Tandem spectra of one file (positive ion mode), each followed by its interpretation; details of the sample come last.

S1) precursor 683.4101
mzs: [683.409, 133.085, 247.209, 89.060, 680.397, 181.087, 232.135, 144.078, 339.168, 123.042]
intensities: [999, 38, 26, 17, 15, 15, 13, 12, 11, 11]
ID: Small ions: 89.060 C4H9O2+. Often a marker: 89.060 (polyethylene glycol unit); isomers are possible. No formula scored well. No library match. tR 6.6 min.

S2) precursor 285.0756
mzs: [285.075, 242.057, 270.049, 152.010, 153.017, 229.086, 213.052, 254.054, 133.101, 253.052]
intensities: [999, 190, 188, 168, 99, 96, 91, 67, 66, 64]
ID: Likely biochanin A, COc1ccc(-c2coc3cc(O)cc(O)c3c2=O)cc1 or a close isomer (C16H12O5, [M+H]+). tR 5.2 min.

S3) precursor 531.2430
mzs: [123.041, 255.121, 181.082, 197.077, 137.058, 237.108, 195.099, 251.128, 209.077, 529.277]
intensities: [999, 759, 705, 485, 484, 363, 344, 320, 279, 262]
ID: No formula scored well. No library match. tR 10.2 min.

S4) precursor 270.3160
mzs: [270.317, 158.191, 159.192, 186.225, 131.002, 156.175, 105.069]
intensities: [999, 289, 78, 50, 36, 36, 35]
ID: Likely Dimethyldioctylammonium, CCCCCCCC[N+](C)(C)CCCCCCCC (C18H40N, [M]+). Class: Organonitrogen compounds. Confidence 0.81. tR 5.9 min.
Peaks: 156.175 C10H22N+; 158.191 C10H24N+; 270.317 precursor
Chance of each structure for C18H40N [M]+: Dimethyldioctylammonium, CCCCCCCC[N+](C)(C)CCCCCCCC (0.81); none of these (0.19)

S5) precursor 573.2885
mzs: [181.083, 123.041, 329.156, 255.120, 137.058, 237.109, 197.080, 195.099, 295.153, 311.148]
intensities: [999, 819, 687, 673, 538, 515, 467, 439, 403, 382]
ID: Ranked ion formulas (unconfirmed): C26H46NaO12+ (score 0.14, explains 100%). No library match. tR 12.0 min.

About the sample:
Organism or sample type: Ceratotherium simum simum
Mass spectrometer: maXis
Study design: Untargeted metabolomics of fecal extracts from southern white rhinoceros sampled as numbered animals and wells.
This injection: extract: methanol; method: C18 RP-UHPLC, positive mode, Bruker maXis Impact; material: feces
Study: SD Zoo - TheWilds - Maxis
Tags: Rhino, fecal
